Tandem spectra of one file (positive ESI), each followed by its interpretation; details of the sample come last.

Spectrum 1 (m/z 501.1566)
{137.0593, 8} (C8H9O2+)
{150.0733, 4}
{181.0817, 7} (C8H14NaO3+)
{188.0849, 4}
{213.1030, 4}
{225.1112, 6} (C12H17O4+)
{227.0414, 4}
{273.1261, 6}
{283.1505, 6} (C13H24NaO5+)
{286.1213, 5} (C17H18O4+•)
{287.1154, 4}
{299.1494, 11} (C15H23O6+)
{301.0923, 4} (C13H17O8+)
{317.0888, 4}
{337.1041, 4}
{339.1094, 5}
{439.0502, 4}
{501.1591, 100} (C20H30NaO13+ precursor)
-> Best ion formula, uncertain: C20H30NaO13+. Another ion of the same compound would help confirm this. Retention 1.8 min.

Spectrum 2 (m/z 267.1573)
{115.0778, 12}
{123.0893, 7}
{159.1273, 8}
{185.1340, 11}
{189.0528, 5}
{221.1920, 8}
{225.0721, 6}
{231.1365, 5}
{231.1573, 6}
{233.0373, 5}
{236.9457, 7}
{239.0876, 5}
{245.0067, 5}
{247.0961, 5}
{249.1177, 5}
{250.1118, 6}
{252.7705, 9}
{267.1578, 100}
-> Best ion formula, uncertain: C15H23O4+. A better scan would help confirm this. Retention 1.8 min.

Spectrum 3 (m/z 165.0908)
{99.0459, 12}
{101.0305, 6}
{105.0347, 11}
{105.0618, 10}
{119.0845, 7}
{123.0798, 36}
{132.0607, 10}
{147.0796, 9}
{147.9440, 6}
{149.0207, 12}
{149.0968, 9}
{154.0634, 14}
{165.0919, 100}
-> Likely formula C10H12O2 ([M+H]+, ion C10H13O2+). Retention 1.8 min.

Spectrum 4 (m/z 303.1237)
{97.9939, 5}
{107.0475, 4}
{111.0407, 4}
{122.0368, 6}
{129.0404, 5}
{137.0592, 100} (C8H9O2+)
{138.0613, 13}
{141.0920, 4}
{145.0869, 4}
{179.0722, 4}
{189.0517, 5}
{211.0934, 5}
{213.0910, 11} (C14H13O2+)
{241.0827, 8}
{251.1696, 6}
{256.0684, 4}
{285.2732, 4}
{287.1508, 4}
-> Best ion formula, uncertain: C17H19O5+. Retention 1.8 min.

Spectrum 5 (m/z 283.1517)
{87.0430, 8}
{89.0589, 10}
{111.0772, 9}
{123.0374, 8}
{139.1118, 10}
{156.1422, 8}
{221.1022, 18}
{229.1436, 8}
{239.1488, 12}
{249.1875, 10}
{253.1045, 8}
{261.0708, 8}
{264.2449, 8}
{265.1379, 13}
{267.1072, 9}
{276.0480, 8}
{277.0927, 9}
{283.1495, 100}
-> By mass alone: 89.0589 C4H9O2+, 87.0430 C4H7O2+. Retention 1.8 min.

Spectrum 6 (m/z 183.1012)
{91.0545, 4} (C7H7+)
{93.0696, 4} (C7H9+)
{97.0679, 10}
{99.0448, 5} (C5H7O2+)
{105.0680, 3}
{109.1012, 4} (C8H13+)
{123.0795, 13} (C8H11O+)
{125.0588, 19} (C7H9O2+)
{137.1007, 8}
{147.0828, 4}
{148.9362, 4}
{153.0523, 4}
{155.1050, 7} (C9H15O2+)
{159.9667, 4}
{165.0909, 41} (C10H13O2+)
{167.0702, 4} (C9H11O3+)
{167.1091, 4}
{183.1006, 100} (C10H15O3+ precursor)
-> Likely formula C10H14O3 ([M+H]+, ion C10H15O3+). Retention 1.9 min.

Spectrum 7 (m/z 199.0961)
{97.0637, 12} (C6H9O+)
{105.0364, 17}
{105.0705, 11} (C8H9+)
{111.0799, 12} (C7H11O+)
{111.1196, 28}
{117.0655, 11}
{125.0255, 11}
{135.0836, 13}
{139.0390, 14} (C7H7O3+)
{139.1108, 11}
{141.0909, 13} (C8H13O2+)
{165.0884, 12}
{181.0476, 11}
{181.0849, 100} (C10H13O3+)
{181.1201, 11}
{182.0912, 17}
{183.1014, 12}
{199.0964, 93} (C10H15O4+ precursor)
-> Likely formula C10H14O4 ([M+H]+, ion C10H15O4+). Retention 1.9 min.
Ranked candidates for C10H14O4 [M+H]+: CC1OC=C(C(=O)O)C2C(O)CCC12 17% | 2-[4-(3-hydroxybutyl)furan-2-yl]acetic acid, CC(O)CCc1coc(CC(=O)O)c1 6% | 2-butyl-4-(hydroxymethyl)uran-3-carboxylic acid, CCCCc1occ(CO)c1C(=O)O 3% | none of these 74%

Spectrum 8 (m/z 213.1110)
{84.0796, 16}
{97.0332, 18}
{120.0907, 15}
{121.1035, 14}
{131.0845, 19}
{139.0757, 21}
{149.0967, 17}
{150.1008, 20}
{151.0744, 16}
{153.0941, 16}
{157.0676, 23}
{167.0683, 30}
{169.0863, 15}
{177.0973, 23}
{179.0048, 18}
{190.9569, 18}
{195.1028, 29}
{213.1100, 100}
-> Mass differences fit C2H6O to 167.0683. By mass alone: 149.0967 C10H13O+, 84.0796 C5H10N+. Retention 1.9 min.

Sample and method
Study organism: Homo sapiens
Instrument: maXis
Preparation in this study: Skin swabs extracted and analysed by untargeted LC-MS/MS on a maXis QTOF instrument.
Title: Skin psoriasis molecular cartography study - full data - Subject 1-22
